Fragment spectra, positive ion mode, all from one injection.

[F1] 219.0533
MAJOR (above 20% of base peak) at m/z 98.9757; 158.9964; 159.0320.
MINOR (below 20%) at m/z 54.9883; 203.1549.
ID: Likely metal adduct ion. It comes off at 3.5 min.

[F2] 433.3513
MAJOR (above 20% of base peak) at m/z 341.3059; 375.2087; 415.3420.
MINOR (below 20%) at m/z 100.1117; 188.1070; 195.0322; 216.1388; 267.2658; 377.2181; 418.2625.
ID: Tentatively 3-(2,3-Dihydroxypropoxy)-2-hydroxypropyl stearate, CCCCCCCCCCCCCCCCCC(=O)OCC(O)COCC(O)CO or a related isomer (C24H48O6, [M+H]+). Class: Glycerolipids. This scan alone may not settle the call. It comes off at 3.4 min.
Structure candidates for C24H48O6 [M+H]+, most likely first: 3-(2,3-Dihydroxypropoxy)-2-hydroxypropyl stearate, CCCCCCCCCCCCCCCCCC(=O)OCC(O)COCC(O)CO: 0.58; CCCCCCCCCCCCCCCCCC(=O)OC(CO)COCC(O)CO: 0.08; [2-(2,3-dihydroxypropoxy)-3-hydroxypropyl] octadecanoate, CCCCCCCCCCCCCCCCCC(=O)OCC(CO)OCC(O)CO: 0.03; CC(C)CCCCCCCCCCCCCCC(=O)OCC(O)COCC(O)CO: 0.03; other: 0.28
Peak assignments: 341.3059: C21H41O3+ (C3H8O3 lost); 415.3420: C24H47O5+ (H2O lost)

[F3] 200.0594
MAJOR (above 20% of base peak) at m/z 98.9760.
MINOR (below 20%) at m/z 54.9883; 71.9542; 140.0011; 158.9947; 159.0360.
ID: Reads as calcium adduct ion (CaC7H14NO3+). It comes off at 3.5 min.

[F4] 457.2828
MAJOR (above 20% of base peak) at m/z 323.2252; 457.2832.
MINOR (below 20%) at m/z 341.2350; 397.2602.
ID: Ranked ion formulas (unconfirmed): C21H47O6P2+ (78% of fragment height). Losses from the precursor: C2H4O2 to 397.2602. It comes off at 3.6 min.

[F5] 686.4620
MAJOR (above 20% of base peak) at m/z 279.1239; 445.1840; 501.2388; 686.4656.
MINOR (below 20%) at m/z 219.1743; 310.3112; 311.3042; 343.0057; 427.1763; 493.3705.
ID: Ion C40H64NO8+, likely [M+NH4]+ of C40H60O8; structure open. It comes off at 3.7 min.
Structure candidates for C40H60O8 [M+NH4]+, most likely first: CC(C)(C)c1cc(CCC(=O)OCC2(COC(=O)CCc3cc(C(C)(C)C)c(O)c(C(C)(C)C)c3)COCOC2)cc(C(C)(C)C)c1O (in silico): 0.17; other: 0.83
Peak assignments: 219.1743: C15H23O+; 279.1239: C15H19O5+; 310.3112: C20H40NO+; 445.1840: C24H29O8+; 686.4656: C40H64NO8+ precursor

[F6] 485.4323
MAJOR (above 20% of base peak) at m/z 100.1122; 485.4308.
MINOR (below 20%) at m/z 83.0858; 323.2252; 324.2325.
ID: Best ion formula, uncertain: C28H57N2O4+. It comes off at 3.3 min.
Peak assignments: 83.0858: C6H11+; 100.1122: C6H14N+; 485.4308: C28H57N2O4+ precursor

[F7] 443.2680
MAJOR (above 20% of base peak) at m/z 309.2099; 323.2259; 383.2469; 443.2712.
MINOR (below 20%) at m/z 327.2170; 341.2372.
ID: Ranked ion formulas (unconfirmed): C21H39N4O4S+ (100% of fragment height). Losses from the precursor: C2H4O2 to 383.2469. It comes off at 3.3 min.

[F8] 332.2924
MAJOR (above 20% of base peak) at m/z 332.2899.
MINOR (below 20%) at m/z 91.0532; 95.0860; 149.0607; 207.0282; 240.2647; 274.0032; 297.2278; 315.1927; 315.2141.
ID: Ion formula C20H39NNaO+; adduct and structure open. Another ion of the same compound would help confirm this. It comes off at 3.7 min.

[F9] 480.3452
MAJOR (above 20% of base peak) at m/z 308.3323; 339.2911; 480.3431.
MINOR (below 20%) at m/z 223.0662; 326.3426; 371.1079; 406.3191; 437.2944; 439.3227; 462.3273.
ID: Tentatively the lipid LPC O-16:1 (C24H50NO6P, [M+H]+). It comes off at 3.5 min.
Peak assignments: 308.3323: C21H42N+; 326.3426: C21H44NO+; 339.2911: C21H39O3+; 480.3431: C24H51NO6P+ precursor

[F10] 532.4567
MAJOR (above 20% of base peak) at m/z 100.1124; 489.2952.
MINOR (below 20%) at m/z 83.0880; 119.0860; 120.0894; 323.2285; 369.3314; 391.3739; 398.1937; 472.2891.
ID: Low-mass fragments fit 119.0860 C9H11+, 100.1124 C6H14N+. It comes off at 3.4 min.

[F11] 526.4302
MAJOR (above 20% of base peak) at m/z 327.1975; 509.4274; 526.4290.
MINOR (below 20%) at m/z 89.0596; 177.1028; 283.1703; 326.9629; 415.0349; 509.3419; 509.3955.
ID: Best ion formula, uncertain: C27H60NO8+. This spectrum alone may not be enough to confirm it. It comes off at 3.6 min.

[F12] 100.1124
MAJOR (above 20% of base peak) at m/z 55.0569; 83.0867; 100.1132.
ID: Ion formula C6H14N+; adduct and structure open. It comes off at 3.6 min.

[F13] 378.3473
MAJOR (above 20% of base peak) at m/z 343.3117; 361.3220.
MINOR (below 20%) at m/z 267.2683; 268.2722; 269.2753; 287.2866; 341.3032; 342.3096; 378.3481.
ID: Best ion formula, uncertain: C21H46NO4+. The selected precursor is its M+2 isotope peak. It comes off at 3.7 min.

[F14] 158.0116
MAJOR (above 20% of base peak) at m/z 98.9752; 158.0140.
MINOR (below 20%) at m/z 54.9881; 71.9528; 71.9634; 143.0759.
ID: Likely inorganic or metal-containing ion. It comes off at 3.4 min.

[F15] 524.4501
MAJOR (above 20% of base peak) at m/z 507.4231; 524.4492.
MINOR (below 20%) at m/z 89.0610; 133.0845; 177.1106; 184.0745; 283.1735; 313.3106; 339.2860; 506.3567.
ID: Tentatively CCCCCCCCCCCCCCCCOCCOCCOCCOCCOCCOCCO or a related isomer (C28H58O7, [M+NH4]+). It comes off at 3.6 min.
Structure candidates for C28H58O7 [M+NH4]+, most likely first: CCCCCCCCCCCCCCCCOCCOCCOCCOCCOCCOCCO: 0.54; other: 0.46
Peak assignments: 283.1735: C12H27O7+; 507.4231: C28H59O7+ (NH3 lost); 524.4492: C28H62NO7+ precursor

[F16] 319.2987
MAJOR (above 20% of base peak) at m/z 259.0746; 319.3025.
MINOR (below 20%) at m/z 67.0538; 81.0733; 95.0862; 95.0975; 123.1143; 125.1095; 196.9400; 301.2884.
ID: Losses from the precursor: H2O to 301.2884. Low-mass fragments fit 95.0862 C7H11+, 67.0538 C5H7+. It comes off at 4.0 min.

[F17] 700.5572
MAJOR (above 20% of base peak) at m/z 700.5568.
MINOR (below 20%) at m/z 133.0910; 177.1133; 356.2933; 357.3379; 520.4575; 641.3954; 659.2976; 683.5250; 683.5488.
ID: Best ion formula, uncertain: C36H78NO11+. It comes off at 3.4 min.

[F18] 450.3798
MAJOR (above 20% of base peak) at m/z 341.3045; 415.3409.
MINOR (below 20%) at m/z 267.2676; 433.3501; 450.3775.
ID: Tentatively 3-(2,3-Dihydroxypropoxy)-2-hydroxypropyl stearate, CCCCCCCCCCCCCCCCCC(=O)OCC(O)COCC(O)CO or a related isomer (C24H48O6, [M+NH4]+). Class: Glycerolipids. It comes off at 3.4 min.
Structure candidates for C24H48O6 [M+NH4]+, most likely first: 3-(2,3-Dihydroxypropoxy)-2-hydroxypropyl stearate, CCCCCCCCCCCCCCCCCC(=O)OCC(O)COCC(O)CO: 0.65; CC(C)CCCCCCCCCCCCCCC(=O)OCC(O)COCC(O)CO: 0.09; CCCCCCCCCCCCCCCCCC(=O)OC(CO)COCC(O)CO: 0.04; [2-(2,3-dihydroxypropoxy)-3-hydroxypropyl] octadecanoate, CCCCCCCCCCCCCCCCCC(=O)OCC(CO)OCC(O)CO: 0.04; other: 0.18
Peak assignments: 341.3045: C21H41O3+; 415.3409: C24H47O5+ (H2O + NH3 lost); 433.3501: C24H49O6+ (NH3 lost); 450.3775: C24H52NO6+ precursor

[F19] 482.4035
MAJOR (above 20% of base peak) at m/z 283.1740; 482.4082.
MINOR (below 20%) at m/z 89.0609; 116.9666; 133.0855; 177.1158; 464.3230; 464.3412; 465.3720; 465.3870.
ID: Best ion formula, uncertain: C25H56NO7+. This spectrum alone may not be enough to confirm it. It comes off at 3.4 min.
Structure candidates for C25H52O7 [M+NH4]+, most likely first: CCCCCCCCCCCCCOCCOCCOCCOCCOCCOCCO: 0.18; CCCCCCCCCCCC(C)OCCOCCOCCOCCOCCOCCO (in silico): 0.07; other: 0.75
Peak assignments: 177.1158: C11H15NO+•; 283.1740: C12H27O7+; 482.4082: C25H56NO7+ precursor

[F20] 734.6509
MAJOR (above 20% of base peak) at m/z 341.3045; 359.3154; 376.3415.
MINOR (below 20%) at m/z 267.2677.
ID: Tentatively the lipid MG 18:0 (C21H42O4, [2M+NH4]+). Another ion of the same compound would help confirm this. It comes off at 3.7 min.
Peak assignments: 267.2677: C18H35O+; 341.3045: C21H41O3+; 359.3154: C21H43O4+; 376.3415: C21H46NO4+

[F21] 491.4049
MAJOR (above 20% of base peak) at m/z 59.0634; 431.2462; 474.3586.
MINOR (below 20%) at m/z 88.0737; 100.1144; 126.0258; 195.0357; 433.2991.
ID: Ion formula C26H55N2O6+; adduct and structure open. Another ion of the same compound would help confirm this. Some main peaks are unassigned, so the spectrum may be mixed. It comes off at 3.5 min.

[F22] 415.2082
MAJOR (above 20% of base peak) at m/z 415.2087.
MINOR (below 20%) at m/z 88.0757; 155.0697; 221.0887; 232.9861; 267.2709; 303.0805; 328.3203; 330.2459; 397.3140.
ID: Best ion formula, uncertain: C22H32NaO6+. It comes off at 3.3 min.

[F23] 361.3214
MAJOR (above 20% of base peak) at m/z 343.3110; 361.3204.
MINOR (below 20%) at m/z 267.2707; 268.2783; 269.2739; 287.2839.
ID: Ranked ion formulas (unconfirmed): C23H41N2O+ (32% of fragment height); C21H46O2P+ (32% of fragment height). Top candidate: [M+H]+ of C23H40N2O. Losses from the precursor: H2O to 343.3110. It comes off at 3.7 min.

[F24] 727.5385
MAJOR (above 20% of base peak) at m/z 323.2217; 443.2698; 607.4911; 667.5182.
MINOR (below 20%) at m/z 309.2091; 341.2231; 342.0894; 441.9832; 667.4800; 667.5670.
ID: Ranked ion formulas (unconfirmed): C38H81O8P2+ (82% of fragment height). Losses from the precursor: C2H4O2 to 667.5182. It comes off at 3.4 min.

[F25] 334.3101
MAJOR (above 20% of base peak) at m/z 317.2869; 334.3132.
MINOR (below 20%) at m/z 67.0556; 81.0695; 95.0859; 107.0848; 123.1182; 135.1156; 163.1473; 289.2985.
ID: Low-mass fragments fit 95.0859 C7H11+, 81.0695 C6H9+. It comes off at 3.6 min.

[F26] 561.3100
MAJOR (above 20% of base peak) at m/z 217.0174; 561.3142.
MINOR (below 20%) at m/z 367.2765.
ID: Ranked ion formulas (unconfirmed): C28H51O7P2+ (91% of fragment height). It comes off at 3.3 min.

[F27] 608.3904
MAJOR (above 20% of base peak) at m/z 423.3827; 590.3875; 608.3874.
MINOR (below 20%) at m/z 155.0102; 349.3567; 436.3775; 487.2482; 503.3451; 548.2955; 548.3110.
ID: Tentatively the lipid LPS 24:1 (C30H58NO9P, [M+H]+). It comes off at 3.5 min.
Peak assignments: 155.0102: C3H8O5P+; 423.3827: C27H51O3+; 436.3775: C27H50NO3+; 548.3110: C27H49O9P+•; 608.3874: C30H59NO9P+ precursor

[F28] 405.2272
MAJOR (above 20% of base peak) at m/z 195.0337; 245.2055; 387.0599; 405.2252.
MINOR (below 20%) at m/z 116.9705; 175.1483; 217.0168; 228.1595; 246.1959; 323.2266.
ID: Unknown. It comes off at 3.3 min.

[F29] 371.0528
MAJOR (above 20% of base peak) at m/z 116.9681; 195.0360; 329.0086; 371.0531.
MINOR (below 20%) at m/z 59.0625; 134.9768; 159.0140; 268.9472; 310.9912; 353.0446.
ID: Likely metal adduct ion. It comes off at 3.6 min.

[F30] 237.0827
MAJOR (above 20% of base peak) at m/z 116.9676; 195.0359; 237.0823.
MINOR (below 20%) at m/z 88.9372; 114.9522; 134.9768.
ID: Reads as calcium adduct ion (CaC8H21O3S+). It comes off at 3.6 min.

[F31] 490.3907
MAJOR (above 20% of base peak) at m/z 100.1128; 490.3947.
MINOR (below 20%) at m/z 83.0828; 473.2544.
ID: Ranked ion formulas (unconfirmed): C27H56NO4S+ (50% of fragment height); C30H52NO4+ (50% of fragment height). Low-mass fragments fit 100.1128 C6H14N+. It comes off at 4.0 min.

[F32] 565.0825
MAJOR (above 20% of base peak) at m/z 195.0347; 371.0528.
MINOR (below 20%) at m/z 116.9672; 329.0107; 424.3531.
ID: Ranked ion formulas (unconfirmed): C27H22N2O8PS+ (86% of fragment height). It comes off at 3.7 min.

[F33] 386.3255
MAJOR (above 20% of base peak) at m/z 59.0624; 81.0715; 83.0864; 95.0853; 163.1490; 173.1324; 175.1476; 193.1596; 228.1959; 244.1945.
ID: Low-mass fragments fit 173.1324 C13H17+, 163.1490 C12H19+, 95.0853 C7H11+, 83.0864 C6H11+. It comes off at 3.4 min.

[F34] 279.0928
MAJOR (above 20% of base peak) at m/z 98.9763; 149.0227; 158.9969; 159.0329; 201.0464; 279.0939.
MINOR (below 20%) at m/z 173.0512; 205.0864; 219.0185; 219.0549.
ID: Ion formula C18H16OP+; adduct and structure open. Some main peaks are unassigned, so the spectrum may be mixed. It comes off at 3.3 min.

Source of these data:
Organism or sample type: Mus musculus
Method: QTOF positive mode
Time: 36 weeks of age
Treatment: high-fat diet (54% kcal lard)
Material: sciatic nerve
Strain: BKS (C57BLKS/J)
Genotype: wild type
Data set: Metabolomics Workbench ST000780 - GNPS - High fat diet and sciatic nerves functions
